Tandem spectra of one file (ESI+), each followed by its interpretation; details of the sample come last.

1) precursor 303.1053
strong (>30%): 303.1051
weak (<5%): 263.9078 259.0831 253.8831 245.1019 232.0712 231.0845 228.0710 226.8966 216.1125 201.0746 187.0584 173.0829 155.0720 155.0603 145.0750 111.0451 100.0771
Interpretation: Ion C11H20NaO8+, likely [M+Na]+ of C11H20O8; structure open. This scan alone may not settle the call. Confidence 0.82. Retention time: 1.7 min.
Peak formulas, by exact mass: 111.0451: C6H7O2+; 187.0584: C6H12NaO5+; 303.1051: C11H20NaO8+ (precursor)

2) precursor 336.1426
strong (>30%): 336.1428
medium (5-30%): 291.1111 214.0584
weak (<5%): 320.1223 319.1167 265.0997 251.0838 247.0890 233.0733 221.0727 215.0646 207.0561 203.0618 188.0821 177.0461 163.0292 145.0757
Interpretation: Ion formula probably C16H19N5NaO2+. This scan alone may not settle the call. Confidence 0.71. Retention time: 1.8 min.
Peak formulas, by exact mass: 145.0757: C9H9N2+; 188.0821: C10H10N3O+; 207.0561: C13H7N2O+; 214.0584: C9H9N3NaO2+; 221.0727: C14H9N2O+; 233.0733: C15H9N2O+; 251.0838: C15H11N2O2+; 319.1167: C16H16N4NaO2+; 336.1428: C16H19N5NaO2+ (precursor)

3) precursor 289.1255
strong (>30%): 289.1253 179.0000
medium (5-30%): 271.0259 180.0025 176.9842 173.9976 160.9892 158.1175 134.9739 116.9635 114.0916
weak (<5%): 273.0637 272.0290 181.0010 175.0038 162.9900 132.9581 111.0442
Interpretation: The ion is C11H22NaO7+. This ion alone may not settle the call. Some main peaks are unassigned, so the spectrum may be mixed. Retention time: 1.8 min.

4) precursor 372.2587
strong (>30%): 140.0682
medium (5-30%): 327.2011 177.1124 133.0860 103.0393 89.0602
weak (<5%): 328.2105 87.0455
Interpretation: The ion is C16H38NO8+. This scan alone may not settle the call. Some main peaks are unassigned, so the spectrum may be mixed. Retention time: 1.8 min.

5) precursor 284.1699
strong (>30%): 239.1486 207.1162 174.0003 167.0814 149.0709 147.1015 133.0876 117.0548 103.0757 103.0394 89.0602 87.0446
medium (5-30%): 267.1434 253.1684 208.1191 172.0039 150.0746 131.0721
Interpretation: Ion C11H26NO7+, likely [M+NH4]+ of C11H22O7; structure open. Likely class: Carboxylic acids and derivatives. Confidence 0.98. Retention time: 1.8 min.
Peak formulas, by exact mass: 87.0446: C4H7O2+; 89.0602: C4H9O2+; 103.0394: C4H7O3+; 103.0757: C5H11O2+; 117.0548: C5H9O3+; 131.0721: C6H11O3+; 147.1015: C7H15O3+; 239.1486: C10H23O6+; 267.1434: C11H23O7+

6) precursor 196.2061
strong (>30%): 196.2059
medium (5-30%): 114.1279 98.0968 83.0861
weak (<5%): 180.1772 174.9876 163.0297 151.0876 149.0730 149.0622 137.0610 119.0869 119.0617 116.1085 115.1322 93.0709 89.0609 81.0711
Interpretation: [M+H]+ of C13H25N; best candidate, uncertain: N,N-Dicyclohexylmethylamine, CN(C1CCCCC1)C1CCCCC1. This scan alone may not settle the call. Confidence 0.59. Retention time: 1.8 min.
Peak formulas, by exact mass: 81.0711: C6H9+; 83.0861: C6H11+; 93.0709: C7H9+; 98.0968: C6H12N+; 114.1279: C7H16N+; 196.2059: C13H26N+ (precursor)
Possible structures for C13H25N [M+H]+ (probability): 0.59 N,N-Dicyclohexylmethylamine, CN(C1CCCCC1)C1CCCCC1; 0.03 CCC=CCCCNC1CCCCC1 (in silico); 0.38 not listed

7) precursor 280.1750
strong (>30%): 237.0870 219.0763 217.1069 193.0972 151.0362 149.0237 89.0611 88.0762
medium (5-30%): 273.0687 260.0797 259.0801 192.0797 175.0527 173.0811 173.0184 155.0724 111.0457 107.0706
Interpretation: Ion formula probably C12H26NO6+. This scan alone may not settle the call. Some main peaks are unassigned, so the spectrum may be mixed. Retention time: 1.8 min.

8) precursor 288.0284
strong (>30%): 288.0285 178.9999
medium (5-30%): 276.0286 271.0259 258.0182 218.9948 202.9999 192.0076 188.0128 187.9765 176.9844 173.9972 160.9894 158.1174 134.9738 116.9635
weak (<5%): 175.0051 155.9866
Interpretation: Probably not a sample metabolite as such: iron adduct ion, FeC10H16O6+. Confidence 0.79. Retention time: 1.8 min.

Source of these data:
Organism or sample type: Homo sapiens
Mass spectrometer: Q Exactive
Preparation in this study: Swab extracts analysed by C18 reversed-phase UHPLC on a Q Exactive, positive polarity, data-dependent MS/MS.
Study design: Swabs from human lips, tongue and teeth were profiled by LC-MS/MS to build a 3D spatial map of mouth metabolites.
Material: mouth swab
Method: C18 RP-UHPLC, Q Exactive, positive mode
Dataset: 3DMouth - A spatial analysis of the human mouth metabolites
